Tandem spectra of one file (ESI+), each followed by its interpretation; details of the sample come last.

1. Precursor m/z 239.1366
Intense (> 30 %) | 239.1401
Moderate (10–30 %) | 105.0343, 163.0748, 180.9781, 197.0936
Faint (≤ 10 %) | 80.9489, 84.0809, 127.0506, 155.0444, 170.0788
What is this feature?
Low-mass fragments fit 155.0444 C6H7N2O3+, 84.0809 C5H10N+. No formula scored well. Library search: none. It comes off at 16.9 min.

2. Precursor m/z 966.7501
Intense (> 30 %) | 966.7541 [C63H100NO6+ (precursor)]
Moderate (10–30 %) | 621.4918 [C44H63NO+•]
Faint (≤ 10 %) | 311.2431, 603.5401, 695.4926 [C46H65NO4+•], 897.6730, 931.7578, 949.7349, 949.7691, 949.8126
Best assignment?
Ion formula probably C63H100NO6+. Class: Glycerolipids. Confidence 0.76. It comes off at 9.8 min.

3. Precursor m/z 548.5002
Intense (> 30 %) | 149.0593 [C9H9O2+], 419.3523 [C27H47O3+], 475.4140 [C31H55O3+ (C4H11N lost)], 548.5053 [C35H66NO3+ (precursor)]
Moderate (10–30 %) | 107.0496 [C7H7O+], 167.0691, 489.2517
Faint (≤ 10 %) | 317.1050, 531.3506, 531.4755 [C35H63O3+ (NH3 lost)]
Best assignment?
[M+NH4]+ of C35H62O3; probably Irganox 1076, CCCCCCCCCCCCCCCCCCOC(=O)CCc1cc(C(C)(C)C)c(O)c(C(C)(C)C)c1 or a near isomer. Class: Fatty Acyls. Confidence 0.86. It comes off at 17.4 min.
Ranked candidates for C35H62O3 [M+NH4]+: Irganox 1076, CCCCCCCCCCCCCCCCCCOC(=O)CCc1cc(C(C)(C)C)c(O)c(C(C)(C)C)c1 0.38; octadecyl 3-(2,3-ditert-butyl-4-hydroxyphenyl)propanoate, CCCCCCCCCCCCCCCCCCOC(=O)CCc1ccc(O)c(C(C)(C)C)c1C(C)(C)C 0.03; none of these 0.59

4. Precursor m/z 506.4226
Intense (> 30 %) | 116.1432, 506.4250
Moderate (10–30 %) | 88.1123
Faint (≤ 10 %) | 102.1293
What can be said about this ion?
Low-mass fragments fit 116.1432 C7H18N+, 88.1123 C5H14N+. Formula candidates: C31H56NO4+ (82% of fragment height). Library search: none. It comes off at 12.3 min.

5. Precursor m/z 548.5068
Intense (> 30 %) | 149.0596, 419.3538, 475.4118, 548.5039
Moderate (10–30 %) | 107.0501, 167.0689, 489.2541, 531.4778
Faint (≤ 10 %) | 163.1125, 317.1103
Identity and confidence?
Low-mass fragments fit 163.1125 C11H15O+, 107.0501 C7H7O+. No formula scored well. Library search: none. It comes off at 16.3 min.

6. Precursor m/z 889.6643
Intense (> 30 %) | 88.1127, 576.5085 [C37H68O4+•], 578.5182 [C39H71K+•], 602.5173 [C41H71K+•], 889.6635 [C55H94KO6+ (precursor)]
Moderate (10–30 %) | 575.5055 [C37H67O4+], 601.5170 [C39H69O4+], 604.5394 [C39H72O4+•], 823.6782, 872.7380
Identity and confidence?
Ion formula probably C55H94KO6+. Another ion of the same compound would help confirm this. Confidence 0.57. It comes off at 9.9 min.

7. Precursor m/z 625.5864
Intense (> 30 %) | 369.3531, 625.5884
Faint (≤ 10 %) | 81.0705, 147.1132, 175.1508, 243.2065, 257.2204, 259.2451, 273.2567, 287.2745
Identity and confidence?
Low-mass fragments fit 81.0705 C6H9+. Formula candidates: C38H77N2O4+ (38% of fragment height). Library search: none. It comes off at 11.0 min.

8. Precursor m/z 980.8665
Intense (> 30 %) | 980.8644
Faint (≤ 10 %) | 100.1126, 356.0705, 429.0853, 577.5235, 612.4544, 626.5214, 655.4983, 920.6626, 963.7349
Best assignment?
Ion formula probably C63H114NO6+. This scan alone may not settle the call. It comes off at 10.4 min.

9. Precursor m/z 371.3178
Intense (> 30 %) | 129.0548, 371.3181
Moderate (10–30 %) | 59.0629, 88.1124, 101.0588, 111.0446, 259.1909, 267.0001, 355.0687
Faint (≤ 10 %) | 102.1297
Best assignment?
Low-mass fragments fit 129.0548 C6H9O3+, 111.0446 C6H7O2+, 88.1124 C5H14N+. No formula scored well. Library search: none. It comes off at 14.9 min.

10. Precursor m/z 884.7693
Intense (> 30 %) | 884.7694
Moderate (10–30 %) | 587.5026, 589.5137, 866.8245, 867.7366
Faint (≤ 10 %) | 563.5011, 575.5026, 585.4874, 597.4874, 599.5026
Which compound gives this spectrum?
The ion is C56H102NO6+. It comes off at 10.2 min.

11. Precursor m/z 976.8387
Intense (> 30 %) | 976.8302 [C63H110NO6+ (precursor)]
Moderate (10–30 %) | 603.5305, 677.5477 [C45H73O4+]
Faint (≤ 10 %) | 601.5184 [C39H69O4+], 627.5394 [C44H69NO+•], 629.5454, 653.5531 [C43H73O4+], 675.5327 [C45H71O4+], 679.5701 [C45H75O4+], 959.8066 [C63H107O6+ (NH3 lost)]
Identity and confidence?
The ion is C63H110NO6+. Confidence 0.99. It comes off at 10.5 min.

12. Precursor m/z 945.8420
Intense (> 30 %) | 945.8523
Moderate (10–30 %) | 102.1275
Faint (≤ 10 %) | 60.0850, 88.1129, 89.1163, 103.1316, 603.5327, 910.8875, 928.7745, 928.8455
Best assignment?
Low-mass fragments fit 102.1275 C6H16N+, 88.1129 C5H14N+. No formula scored well. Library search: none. It comes off at 10.3 min.

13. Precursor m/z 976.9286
Intense (> 30 %) | 976.9263 [C62H122NO6+ (precursor)]
Moderate (10–30 %) | 577.5187 [C37H69O4+], 675.6266 [C44H83O4+], 677.6381, 703.6594 [C46H87O4+]
Faint (≤ 10 %) | 591.5339 [C38H71O4+], 605.5494 [C39H73O4+], 689.6415 [C45H85O4+]
Identity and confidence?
The ion is C62H122NO6+. Class: Glycerolipids. Confidence 1.00. It comes off at 11.8 min.

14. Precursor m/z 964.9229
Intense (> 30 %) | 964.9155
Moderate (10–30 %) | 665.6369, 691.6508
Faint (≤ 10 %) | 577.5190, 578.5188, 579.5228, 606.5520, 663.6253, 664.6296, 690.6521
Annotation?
Ion formula probably C61H120NO6+. What was isolated is the M+2 isotope of that ion. Confidence 0.69. It comes off at 11.6 min.

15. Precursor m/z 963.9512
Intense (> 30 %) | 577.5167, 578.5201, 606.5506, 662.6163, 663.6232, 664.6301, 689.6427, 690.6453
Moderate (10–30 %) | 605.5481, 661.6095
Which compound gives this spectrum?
Ion formula probably C62H124NO5+. What was isolated is the M+1 isotope of that ion. It comes off at 11.6 min.

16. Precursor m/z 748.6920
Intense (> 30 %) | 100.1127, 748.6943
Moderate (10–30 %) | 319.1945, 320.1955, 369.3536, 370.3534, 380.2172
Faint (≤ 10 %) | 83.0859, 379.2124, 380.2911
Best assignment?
Ion formula probably C51H90NO2+. It comes off at 10.8 min.

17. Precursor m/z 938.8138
Intense (> 30 %) | 938.8113 [C60H108NO6+ (precursor)]
Moderate (10–30 %) | 603.5328 [C39H71O4+], 627.5297
Faint (≤ 10 %) | 88.1138, 549.4917 [C38H63NO+•], 577.5197 [C37H69O4+], 623.5106 [C37H69NO6+•], 625.5196 [C41H69O4+], 921.7336, 921.7667
What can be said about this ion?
The ion is C60H108NO6+. Class: Glycerolipids. Confidence 0.98. It comes off at 9.9 min.

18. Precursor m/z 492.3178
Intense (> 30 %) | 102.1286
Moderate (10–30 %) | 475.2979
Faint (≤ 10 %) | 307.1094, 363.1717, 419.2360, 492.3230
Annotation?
Low-mass fragments fit 102.1286 C6H16N+. Formula candidates: C24H46NO9+ (44% of fragment height). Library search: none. It comes off at 12.4 min.

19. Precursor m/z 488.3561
Intense (> 30 %) | 471.3303 [C26H47O7+ (NH3 lost)], 488.3591 [C26H50NO7+ (precursor)]
Moderate (10–30 %) | 359.2081 [C18H31O7+]
Faint (≤ 10 %) | 88.1151, 133.0858, 165.0895, 177.1114, 233.1924, 277.2189, 327.2520 [C19H35O4+]
What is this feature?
Tentatively CC(C)(C)CC(C)(C)c1ccc(OCCOCCOCCOCCOCCOCCO)cc1 or a related isomer (C26H46O7, [M+NH4]+). Class: Benzene and substituted derivatives. Confidence 0.53. It comes off at 15.5 min.
Ranked candidates for C26H46O7 [M+NH4]+: CC(C)(C)CC(C)(C)c1ccc(OCCOCCOCCOCCOCCOCCO)cc1 0.46; none of these 0.54

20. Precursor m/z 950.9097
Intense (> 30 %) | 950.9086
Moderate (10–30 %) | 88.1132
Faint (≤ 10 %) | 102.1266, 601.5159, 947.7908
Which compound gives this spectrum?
Ion formula probably C60H120NO6+. It comes off at 11.0 min.

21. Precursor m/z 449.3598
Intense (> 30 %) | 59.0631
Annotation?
The ion is C26H50NaO4+. Another ion of the same compound would help confirm this. It comes off at 15.4 min.

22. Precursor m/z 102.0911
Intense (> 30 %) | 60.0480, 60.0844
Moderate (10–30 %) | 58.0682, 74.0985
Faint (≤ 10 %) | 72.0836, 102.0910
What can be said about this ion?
Ion formula probably C5H12NO+. Much of the strong signal is not assigned to this ion. It comes off at 11.2 min.

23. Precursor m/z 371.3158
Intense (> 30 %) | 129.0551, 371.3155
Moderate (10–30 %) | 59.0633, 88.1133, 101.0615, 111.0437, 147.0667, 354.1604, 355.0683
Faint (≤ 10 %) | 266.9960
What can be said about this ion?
Ion formula probably C22H43O4+. This scan alone may not settle the call. It comes off at 15.8 min.

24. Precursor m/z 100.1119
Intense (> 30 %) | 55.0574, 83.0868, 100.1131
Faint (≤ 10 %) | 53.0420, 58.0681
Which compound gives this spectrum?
The ion is C6H14N+. This scan alone may not settle the call. It comes off at 11.3 min.

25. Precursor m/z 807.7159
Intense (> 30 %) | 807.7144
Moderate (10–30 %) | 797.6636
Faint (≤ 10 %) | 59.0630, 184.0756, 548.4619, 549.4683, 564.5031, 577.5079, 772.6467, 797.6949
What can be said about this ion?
Ion formula probably C49H95N2O6+. Another ion of the same compound would help confirm this. It comes off at 9.9 min.

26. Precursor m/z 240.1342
Intense (> 30 %) | 127.0863 [C6H11N2O+], 240.1343 [C11H18N3O3+ (precursor)]
Moderate (10–30 %) | 85.0403 [C3H5N2O+], 198.0871 [C8H12N3O3+ (C3H6 lost)]
Faint (≤ 10 %) | 84.0814 [C5H10N+], 149.0233, 177.0541, 180.9802, 198.1245 [C9H16N3O2+ (C2H2O lost)], 223.1189
Identity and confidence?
Ion formula probably C11H18N3O3+. Confidence 0.59. It comes off at 18.0 min.

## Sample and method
Source given for the study: Homo sapiens
Dataset: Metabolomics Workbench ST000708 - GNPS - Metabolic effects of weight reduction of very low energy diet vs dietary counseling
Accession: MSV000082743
